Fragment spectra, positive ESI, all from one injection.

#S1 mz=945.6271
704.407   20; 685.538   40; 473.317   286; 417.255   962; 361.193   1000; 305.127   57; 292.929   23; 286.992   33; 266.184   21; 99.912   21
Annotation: Ion formula probably C58H91O6P2+. Likely class: Benzene and substituted derivatives. Estimated probability 0.65. Retention 2334 s.
Possible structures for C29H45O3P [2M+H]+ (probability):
  bis(2,4-ditert-butylphenyl) methyl phosphite, COP(Oc1ccc(C(C)(C)C)cc1C(C)(C)C)Oc1ccc(C(C)(C)C)cc1C(C)(C)C (29%)
  CC(C)(C)c1ccc(OP(C)(=O)Oc2ccc(C(C)(C)C)cc2C(C)(C)C)c(C(C)(C)C)c1 (11%)
  something else (60%)
Assigned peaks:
  305.127 C10H27O6P2+

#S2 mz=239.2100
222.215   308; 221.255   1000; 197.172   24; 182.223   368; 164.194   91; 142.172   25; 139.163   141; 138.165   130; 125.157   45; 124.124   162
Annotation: The ion is C14H27N2O+. This scan alone may not settle the call. Some main peaks are unassigned, so the spectrum may be mixed. Retention 2343 s.

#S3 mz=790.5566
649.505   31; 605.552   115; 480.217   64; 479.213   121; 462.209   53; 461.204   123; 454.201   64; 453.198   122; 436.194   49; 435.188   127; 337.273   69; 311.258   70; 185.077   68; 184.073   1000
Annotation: Likely formula C42H80NO10P ([M+H]+, ion C42H81NO10P+). Estimated probability 0.85. Retention 2348 s.
Assigned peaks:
  184.073 C5H15NO4P+
  311.258 C19H35O3+
  337.273 C21H37O3+
  605.552 C39H73O4+

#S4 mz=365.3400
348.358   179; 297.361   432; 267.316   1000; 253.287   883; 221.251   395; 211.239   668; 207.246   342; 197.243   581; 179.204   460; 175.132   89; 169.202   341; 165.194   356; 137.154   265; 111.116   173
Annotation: The ion is C24H45O2+. This scan alone may not settle the call. Some main peaks are unassigned, so the spectrum may be mixed. Retention 2351 s.

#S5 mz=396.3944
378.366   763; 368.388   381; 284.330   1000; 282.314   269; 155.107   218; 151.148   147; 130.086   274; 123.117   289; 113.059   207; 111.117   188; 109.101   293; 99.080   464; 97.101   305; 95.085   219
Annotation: Low-mass fragments fit 151.148 C11H19+, 123.117 C9H15+, 111.117 C8H15+, 109.101 C8H13+, 97.101 C7H13+, 95.085 C7H11+. No formula scored well. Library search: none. Retention 2354 s.

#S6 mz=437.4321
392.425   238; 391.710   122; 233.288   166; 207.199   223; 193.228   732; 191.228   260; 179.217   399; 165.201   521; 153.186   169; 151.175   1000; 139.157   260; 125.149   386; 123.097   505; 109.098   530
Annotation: The ion is C29H57O2+. This scan alone may not settle the call. Some main peaks are unassigned, so the spectrum may be mixed. Retention 2363 s.

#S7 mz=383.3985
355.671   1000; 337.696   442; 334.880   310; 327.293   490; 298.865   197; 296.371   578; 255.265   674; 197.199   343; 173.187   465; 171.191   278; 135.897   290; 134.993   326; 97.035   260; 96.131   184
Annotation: The ion is C24H51N2O+. This scan alone may not settle the call. Some main peaks are unassigned, so the spectrum may be mixed. Retention 2371 s.

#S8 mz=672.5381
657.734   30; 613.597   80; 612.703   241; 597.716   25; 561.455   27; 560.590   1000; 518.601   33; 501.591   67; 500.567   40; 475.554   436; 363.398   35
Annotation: Reads as inorganic or metal-containing ion. Estimated probability 0.80. Retention 2371 s.

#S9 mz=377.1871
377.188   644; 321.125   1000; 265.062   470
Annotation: Ion formula probably C21H30O4P+. Estimated probability 0.65. Retention 2374 s.
Possible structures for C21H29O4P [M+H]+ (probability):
  bis(4-tert-butylphenyl) methyl phosphate, COP(=O)(Oc1ccc(C(C)(C)C)cc1)Oc1ccc(C(C)(C)C)cc1 (13%)
  bis(2-tert-butylphenyl) methyl phosphate, COP(=O)(Oc1ccccc1C(C)(C)C)Oc1ccccc1C(C)(C)C (4%)
  something else (83%)
Assigned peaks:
  265.062 C13H14O4P+
  321.125 C17H22O4P+
  377.188 C21H30O4P+ (precursor)

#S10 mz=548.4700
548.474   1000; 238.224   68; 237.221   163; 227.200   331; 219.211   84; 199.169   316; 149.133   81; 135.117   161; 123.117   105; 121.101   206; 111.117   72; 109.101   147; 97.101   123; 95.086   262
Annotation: Low-mass fragments fit 149.133 C11H17+, 135.117 C10H15+, 123.117 C9H15+, 121.101 C9H13+, 111.117 C8H15+, 109.101 C8H13+, 97.101 C7H13+, 95.086 C7H11+. Ranked ion formulas (unconfirmed): C34H62NO4+ (score 0.13, explains 90%). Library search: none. Retention 2380 s.

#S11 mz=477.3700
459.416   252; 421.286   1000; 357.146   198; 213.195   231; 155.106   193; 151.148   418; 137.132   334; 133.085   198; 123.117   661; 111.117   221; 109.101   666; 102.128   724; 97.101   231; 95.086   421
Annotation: Low-mass fragments fit 151.148 C11H19+, 137.132 C10H17+, 123.117 C9H15+, 111.117 C8H15+, 109.101 C8H13+, 102.128 C6H16N+, 97.101 C7H13+, 95.086 C7H11+. No formula scored well. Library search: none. Retention 2386 s.

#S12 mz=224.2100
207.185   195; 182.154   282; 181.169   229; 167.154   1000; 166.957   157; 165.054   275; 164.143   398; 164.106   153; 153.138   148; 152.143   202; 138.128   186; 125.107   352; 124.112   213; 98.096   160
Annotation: Ion formula probably C13H26N3+. This scan alone may not settle the call. Estimated probability 0.56. Retention 2394 s.
Assigned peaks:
  98.096 C6H12N+
  124.112 C8H14N+
  125.107 C7H13N2+
  138.128 C9H16N+
  152.143 C10H18N+
  153.138 C9H17N2+
  164.143 C11H18N+
  167.154 C10H19N2+
  181.169 C11H21N2+
  207.185 C13H23N2+

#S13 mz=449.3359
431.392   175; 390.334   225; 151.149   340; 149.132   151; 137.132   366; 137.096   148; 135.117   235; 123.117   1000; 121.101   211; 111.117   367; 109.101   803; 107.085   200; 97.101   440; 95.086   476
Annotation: Ranked ion formulas (unconfirmed): C26H45N2O4+ (score 0.57, explains 96%). The first would be C26H44N2O4 as [M+H]+. Under C26H45N2O4+: fragments: 390.334 C25H44NO2+, 151.149 C11H19+, 149.132 C11H17+, 137.132 C10H17+, 137.096 C9H13O+, 135.117 C10H15+, 123.117 C9H15+, 121.101 C9H13+, 111.117 C8H15+, 109.101 C8H13+, 107.085 C8H11+, 97.101 C7H13+, 95.086 C7H11+. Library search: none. Retention 2398 s.

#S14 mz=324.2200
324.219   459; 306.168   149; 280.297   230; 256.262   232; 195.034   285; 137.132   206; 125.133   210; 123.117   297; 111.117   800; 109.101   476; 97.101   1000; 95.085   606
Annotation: Low-mass fragments fit 137.132 C10H17+, 125.133 C9H17+, 123.117 C9H15+, 111.117 C8H15+, 109.101 C8H13+, 97.101 C7H13+, 95.085 C7H11+. Ranked ion formulas (unconfirmed): C15H34NO4S+ (score 0.19, explains 72%). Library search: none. Retention 2405 s.

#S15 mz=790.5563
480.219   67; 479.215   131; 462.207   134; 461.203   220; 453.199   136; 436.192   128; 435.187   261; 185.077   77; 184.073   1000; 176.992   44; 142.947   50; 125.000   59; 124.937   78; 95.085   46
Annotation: Likely formula C42H80NO10P ([M+H]+, ion C42H81NO10P+). Retention 2408 s.

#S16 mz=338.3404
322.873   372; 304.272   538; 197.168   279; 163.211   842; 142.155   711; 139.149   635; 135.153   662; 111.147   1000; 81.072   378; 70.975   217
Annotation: Ion formula probably C22H44NO+. This scan alone may not settle the call. Some main peaks are unassigned, so the spectrum may be mixed. Retention 2413 s.

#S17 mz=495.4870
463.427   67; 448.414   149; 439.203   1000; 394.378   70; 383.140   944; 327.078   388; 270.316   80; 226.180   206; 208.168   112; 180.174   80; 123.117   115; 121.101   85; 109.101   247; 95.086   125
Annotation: The ion is C31H63N2O2+. This scan alone may not settle the call. Some main peaks are unassigned, so the spectrum may be mixed. Retention 2415 s.

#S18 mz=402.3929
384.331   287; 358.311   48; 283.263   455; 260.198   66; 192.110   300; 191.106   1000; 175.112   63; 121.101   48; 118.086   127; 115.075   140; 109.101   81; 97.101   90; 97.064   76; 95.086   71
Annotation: Ion formula probably C24H52NO3+. This scan alone may not settle the call. Retention 2416 s.

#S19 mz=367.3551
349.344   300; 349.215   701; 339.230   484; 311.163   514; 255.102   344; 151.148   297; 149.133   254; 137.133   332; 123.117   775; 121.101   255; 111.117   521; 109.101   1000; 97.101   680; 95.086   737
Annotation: Likely formula C24H46O2 ([M+H]+, ion C24H47O2+). Estimated probability 0.74. Retention 2421 s.
Assigned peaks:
  95.086 C7H11+
  97.101 C7H13+
  109.101 C8H13+
  111.117 C8H15+
  121.101 C9H13+
  123.117 C9H15+
  137.133 C10H17+
  149.133 C11H17+
  151.148 C11H19+
  349.344 C24H45O+

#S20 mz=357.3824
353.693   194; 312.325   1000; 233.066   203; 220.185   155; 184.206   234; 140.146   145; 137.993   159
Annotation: Precursor loses C2H7N to 312.325. Ranked ion formulas (unconfirmed): C22H49N2O+ (score 0.24, explains 42%). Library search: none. Retention 2427 s.

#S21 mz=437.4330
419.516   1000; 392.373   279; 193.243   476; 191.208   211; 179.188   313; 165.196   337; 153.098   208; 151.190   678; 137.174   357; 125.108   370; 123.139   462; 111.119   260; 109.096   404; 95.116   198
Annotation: The ion is C29H57O2+. This scan alone may not settle the call. Some main peaks are unassigned, so the spectrum may be mixed. Retention 2429 s.

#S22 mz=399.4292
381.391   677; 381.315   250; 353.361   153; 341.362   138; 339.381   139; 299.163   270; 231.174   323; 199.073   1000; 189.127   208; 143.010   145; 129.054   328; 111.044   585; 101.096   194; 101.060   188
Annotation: No formula scored well. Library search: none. Retention 2431 s.

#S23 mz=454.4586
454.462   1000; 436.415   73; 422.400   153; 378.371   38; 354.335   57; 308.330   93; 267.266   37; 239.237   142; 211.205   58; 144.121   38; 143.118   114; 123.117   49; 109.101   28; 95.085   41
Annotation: Ion formula probably C29H60NO2+. This scan alone may not settle the call. Retention 2433 s.

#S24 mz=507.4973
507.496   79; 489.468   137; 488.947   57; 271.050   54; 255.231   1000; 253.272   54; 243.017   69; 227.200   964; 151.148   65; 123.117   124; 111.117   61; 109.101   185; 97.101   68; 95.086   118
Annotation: Low-mass fragments fit 151.148 C11H19+, 123.117 C9H15+, 111.117 C8H15+, 109.101 C8H13+, 97.101 C7H13+, 95.086 C7H11+. Ranked ion formulas (unconfirmed): C31H63N4O+ (score 0.14, explains 79%). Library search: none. Retention 2446 s.

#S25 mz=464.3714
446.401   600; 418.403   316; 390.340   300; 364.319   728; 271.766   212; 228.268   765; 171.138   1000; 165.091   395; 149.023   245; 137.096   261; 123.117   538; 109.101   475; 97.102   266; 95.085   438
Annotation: Ion formula probably C28H50NO4+. Estimated probability 0.77. Retention 2462 s.
Assigned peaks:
  95.085 C7H11+
  97.102 C7H13+
  109.101 C8H13+
  123.117 C9H15+
  137.096 C9H13O+
  149.023 C8H5O3+
  165.091 C10H13O2+
  171.138 C10H19O2+
  228.268 C15H34N+
  364.319 C23H42NO2+
  390.340 C25H44NO2+

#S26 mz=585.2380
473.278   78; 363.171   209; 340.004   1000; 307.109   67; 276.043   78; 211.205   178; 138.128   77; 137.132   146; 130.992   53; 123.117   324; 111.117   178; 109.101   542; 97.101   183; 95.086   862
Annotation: Low-mass fragments fit 138.128 C9H16N+, 137.132 C10H17+, 123.117 C9H15+, 111.117 C8H15+, 109.101 C8H13+, 97.101 C7H13+, 95.086 C7H11+. No formula scored well. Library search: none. Retention 2463 s.

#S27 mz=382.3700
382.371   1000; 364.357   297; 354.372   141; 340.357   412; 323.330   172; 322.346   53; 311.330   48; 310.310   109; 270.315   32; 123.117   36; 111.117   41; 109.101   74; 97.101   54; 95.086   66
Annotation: Low-mass fragments fit 123.117 C9H15+, 111.117 C8H15+, 109.101 C8H13+, 97.101 C7H13+, 95.086 C7H11+. No formula scored well. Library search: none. Retention 2465 s.

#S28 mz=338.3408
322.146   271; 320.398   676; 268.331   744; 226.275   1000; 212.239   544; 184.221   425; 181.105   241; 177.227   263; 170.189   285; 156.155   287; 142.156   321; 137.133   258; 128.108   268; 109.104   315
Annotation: Ion formula probably C22H44NO+. Some main peaks are unassigned, so the spectrum may be mixed. Retention 2474 s.

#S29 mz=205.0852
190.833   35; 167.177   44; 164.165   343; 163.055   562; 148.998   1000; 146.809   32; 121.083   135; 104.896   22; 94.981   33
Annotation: Ion formula probably C12H13O3+. This scan alone may not settle the call. Some main peaks are unassigned, so the spectrum may be mixed. Retention 2491 s.

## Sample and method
Source: Homo sapiens
Instrument: LTQ Orbitrap Velos
Method: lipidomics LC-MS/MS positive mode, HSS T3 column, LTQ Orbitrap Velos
Time: 48 h
Treatment: mock infection
Material: primary human airway epithelial cells
Project: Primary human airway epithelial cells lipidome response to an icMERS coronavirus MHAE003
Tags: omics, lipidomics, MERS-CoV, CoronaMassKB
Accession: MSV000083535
